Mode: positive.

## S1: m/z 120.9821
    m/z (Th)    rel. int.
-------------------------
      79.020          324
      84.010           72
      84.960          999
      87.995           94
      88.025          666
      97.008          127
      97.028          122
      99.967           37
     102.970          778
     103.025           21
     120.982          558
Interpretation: Likely calcium adduct ion: CaCH5O4+. This scan alone may not settle the call. Estimated probability 0.75. Eluted at 4.3 min.

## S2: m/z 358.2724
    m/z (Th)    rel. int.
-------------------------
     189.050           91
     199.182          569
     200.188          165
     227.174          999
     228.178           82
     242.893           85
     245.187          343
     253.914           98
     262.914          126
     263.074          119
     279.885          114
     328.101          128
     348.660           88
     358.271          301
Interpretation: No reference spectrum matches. Tentative formulas, best first: C18H36N3O4+ 0.32. Eluted at 3.1 min.

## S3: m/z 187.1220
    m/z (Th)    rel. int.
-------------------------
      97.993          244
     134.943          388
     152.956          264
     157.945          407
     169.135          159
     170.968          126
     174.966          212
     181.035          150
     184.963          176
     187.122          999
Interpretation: Best ion formula, uncertain: C10H16N2Na+. Another ion of the same compound would help confirm this. Much of the strong signal is not assigned to this ion. Eluted at 4.3 min.

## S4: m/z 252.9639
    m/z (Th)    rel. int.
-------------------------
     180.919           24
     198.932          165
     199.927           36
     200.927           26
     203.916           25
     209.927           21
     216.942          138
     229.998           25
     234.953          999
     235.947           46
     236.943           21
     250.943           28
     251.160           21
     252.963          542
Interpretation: Likely inorganic or metal-containing ion. Estimated probability 0.80. Eluted at 3.4 min.

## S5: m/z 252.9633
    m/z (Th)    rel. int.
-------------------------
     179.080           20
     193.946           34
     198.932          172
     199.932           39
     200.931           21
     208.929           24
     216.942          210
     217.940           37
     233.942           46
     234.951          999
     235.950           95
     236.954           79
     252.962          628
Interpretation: Likely inorganic or metal-containing ion. Estimated probability 0.80. Eluted at 3.7 min.

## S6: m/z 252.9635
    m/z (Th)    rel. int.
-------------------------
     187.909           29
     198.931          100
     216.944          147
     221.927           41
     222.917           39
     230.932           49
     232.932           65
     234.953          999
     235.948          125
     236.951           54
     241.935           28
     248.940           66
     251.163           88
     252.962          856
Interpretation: Likely inorganic or metal-containing ion. Estimated probability 0.80. Eluted at 3.9 min.

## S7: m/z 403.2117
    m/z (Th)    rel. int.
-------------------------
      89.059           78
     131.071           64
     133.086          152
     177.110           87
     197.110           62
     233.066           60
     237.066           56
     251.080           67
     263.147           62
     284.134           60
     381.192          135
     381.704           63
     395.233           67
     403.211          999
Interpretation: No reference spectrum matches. No formula scored well. By mass alone: 89.059 C4H9O2+. Commonly read as 89.059 (polyethylene glycol unit), though other structures fit. Eluted at 3.2 min.

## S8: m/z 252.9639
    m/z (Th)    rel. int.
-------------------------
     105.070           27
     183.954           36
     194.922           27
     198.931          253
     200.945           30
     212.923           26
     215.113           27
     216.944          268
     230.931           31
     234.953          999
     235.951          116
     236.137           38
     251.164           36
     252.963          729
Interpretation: Likely inorganic or metal-containing ion. Estimated probability 0.80. Eluted at 3.9 min.

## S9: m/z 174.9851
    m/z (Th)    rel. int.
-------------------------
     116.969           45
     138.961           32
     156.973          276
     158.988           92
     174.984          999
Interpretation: Likely inorganic or metal-containing ion. This scan alone may not settle the call. Estimated probability 0.74. Eluted at 4.3 min.

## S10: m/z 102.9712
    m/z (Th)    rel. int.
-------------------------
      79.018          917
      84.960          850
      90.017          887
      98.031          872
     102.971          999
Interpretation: Likely inorganic or metal-containing ion. This scan alone may not settle the call. Estimated probability 0.70. Eluted at 3.2 min.

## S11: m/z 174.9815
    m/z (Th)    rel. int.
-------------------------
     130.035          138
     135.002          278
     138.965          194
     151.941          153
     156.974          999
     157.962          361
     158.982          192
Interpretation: Likely inorganic or metal-containing ion. This scan alone may not settle the call. Estimated probability 0.77. Eluted at 4.3 min.

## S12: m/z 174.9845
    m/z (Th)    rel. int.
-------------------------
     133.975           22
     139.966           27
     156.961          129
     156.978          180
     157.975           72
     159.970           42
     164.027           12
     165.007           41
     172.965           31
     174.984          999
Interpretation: Likely inorganic or metal-containing ion. This scan alone may not settle the call. Estimated probability 0.77. Eluted at 4.0 min.

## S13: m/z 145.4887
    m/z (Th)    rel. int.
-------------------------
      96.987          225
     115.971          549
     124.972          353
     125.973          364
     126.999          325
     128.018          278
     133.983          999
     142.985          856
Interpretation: Likely inorganic or metal-containing ion. This scan alone may not settle the call. Estimated probability 0.71. Eluted at 3.1 min.

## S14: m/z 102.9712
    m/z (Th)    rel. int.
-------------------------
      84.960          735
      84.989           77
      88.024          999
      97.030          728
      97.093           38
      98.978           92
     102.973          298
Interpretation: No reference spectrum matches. No formula scored well. Losses from the precursor: H2O to 84.960. Eluted at 3.1 min.

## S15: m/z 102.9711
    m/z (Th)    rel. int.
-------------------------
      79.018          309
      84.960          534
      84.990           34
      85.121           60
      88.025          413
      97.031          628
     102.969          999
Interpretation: Likely inorganic or metal-containing ion. This scan alone may not settle the call. Estimated probability 0.78. Eluted at 4.1 min.

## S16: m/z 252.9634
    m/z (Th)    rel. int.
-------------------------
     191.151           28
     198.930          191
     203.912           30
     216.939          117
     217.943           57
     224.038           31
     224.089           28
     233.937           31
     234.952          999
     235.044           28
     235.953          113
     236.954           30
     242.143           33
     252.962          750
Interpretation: Likely inorganic or metal-containing ion. Estimated probability 0.80. Eluted at 3.4 min.

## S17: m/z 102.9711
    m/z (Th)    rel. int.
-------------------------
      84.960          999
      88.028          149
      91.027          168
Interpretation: Likely inorganic or metal-containing ion. This scan alone may not settle the call. Estimated probability 0.78. Eluted at 4.3 min.

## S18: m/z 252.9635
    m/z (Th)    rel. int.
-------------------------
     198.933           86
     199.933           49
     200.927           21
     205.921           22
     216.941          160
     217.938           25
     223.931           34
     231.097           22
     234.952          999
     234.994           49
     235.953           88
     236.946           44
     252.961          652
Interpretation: Likely inorganic or metal-containing ion. Estimated probability 0.80. Eluted at 3.6 min.

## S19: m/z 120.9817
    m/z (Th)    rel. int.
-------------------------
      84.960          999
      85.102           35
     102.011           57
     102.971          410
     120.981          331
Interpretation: Likely inorganic or metal-containing ion. This scan alone may not settle the call. Estimated probability 0.77. Eluted at 4.0 min.

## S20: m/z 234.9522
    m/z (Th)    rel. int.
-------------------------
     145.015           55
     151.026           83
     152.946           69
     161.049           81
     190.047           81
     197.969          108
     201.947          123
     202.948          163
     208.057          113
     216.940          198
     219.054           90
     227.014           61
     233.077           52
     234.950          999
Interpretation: Likely inorganic or metal-containing ion. This scan alone may not settle the call. Estimated probability 0.71. Eluted at 4.0 min.

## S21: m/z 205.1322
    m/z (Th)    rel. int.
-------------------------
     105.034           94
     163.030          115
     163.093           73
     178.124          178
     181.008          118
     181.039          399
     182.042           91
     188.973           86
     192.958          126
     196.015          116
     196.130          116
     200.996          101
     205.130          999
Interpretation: The ion is C10H18N2NaO+. This scan alone may not settle the call. Much of the strong signal is not assigned to this ion. Eluted at 3.3 min.

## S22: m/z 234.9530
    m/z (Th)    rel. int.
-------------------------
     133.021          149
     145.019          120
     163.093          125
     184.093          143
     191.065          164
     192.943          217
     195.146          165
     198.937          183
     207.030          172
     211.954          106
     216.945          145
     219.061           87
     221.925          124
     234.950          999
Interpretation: Likely inorganic or metal-containing ion. This scan alone may not settle the call. Estimated probability 0.68. Eluted at 4.0 min.

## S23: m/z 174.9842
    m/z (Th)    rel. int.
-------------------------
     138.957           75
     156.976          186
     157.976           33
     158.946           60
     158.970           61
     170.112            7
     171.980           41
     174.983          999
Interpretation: Likely inorganic or metal-containing ion. This scan alone may not settle the call. Estimated probability 0.78. Eluted at 4.1 min.

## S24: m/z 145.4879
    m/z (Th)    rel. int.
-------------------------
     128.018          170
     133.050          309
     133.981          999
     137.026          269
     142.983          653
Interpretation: Likely inorganic or metal-containing ion. This scan alone may not settle the call. Estimated probability 0.73. Eluted at 4.1 min.

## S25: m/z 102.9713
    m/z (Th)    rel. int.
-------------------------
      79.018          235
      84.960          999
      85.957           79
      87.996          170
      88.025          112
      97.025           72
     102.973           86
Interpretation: Likely inorganic or metal-containing ion. This scan alone may not settle the call. Estimated probability 0.78. Eluted at 4.1 min.

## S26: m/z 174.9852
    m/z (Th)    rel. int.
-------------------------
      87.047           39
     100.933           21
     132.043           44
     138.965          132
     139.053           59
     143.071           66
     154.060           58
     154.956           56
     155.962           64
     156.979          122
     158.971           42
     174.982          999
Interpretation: Likely inorganic or metal-containing ion. This scan alone may not settle the call. Estimated probability 0.74. Eluted at 4.0 min.

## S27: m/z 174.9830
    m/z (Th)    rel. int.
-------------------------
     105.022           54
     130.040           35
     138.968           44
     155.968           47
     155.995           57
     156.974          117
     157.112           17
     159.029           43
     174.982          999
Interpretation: Likely inorganic or metal-containing ion. This scan alone may not settle the call. Estimated probability 0.78. Eluted at 4.3 min.

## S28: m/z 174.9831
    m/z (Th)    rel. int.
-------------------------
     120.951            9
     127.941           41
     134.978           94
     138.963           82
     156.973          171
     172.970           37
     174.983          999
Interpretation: Likely inorganic or metal-containing ion. This scan alone may not settle the call. Estimated probability 0.78. Eluted at 4.1 min.

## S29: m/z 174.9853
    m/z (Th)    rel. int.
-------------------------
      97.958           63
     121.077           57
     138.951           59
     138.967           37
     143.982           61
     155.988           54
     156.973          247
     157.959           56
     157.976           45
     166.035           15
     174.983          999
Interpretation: Likely inorganic or metal-containing ion. This scan alone may not settle the call. Estimated probability 0.59. Eluted at 4.3 min.

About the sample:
Organism: Homo sapiens
MS platform: maXis
Study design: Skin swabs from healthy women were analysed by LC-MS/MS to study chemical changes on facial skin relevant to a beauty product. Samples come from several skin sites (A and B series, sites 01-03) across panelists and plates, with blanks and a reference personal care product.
Material: facial skin swab
Extract: ethanol-water 1:1
Clinical group: healthy
Method: C18 reverse phase, ESI positive, maXis
Title: Shiseido skin samples
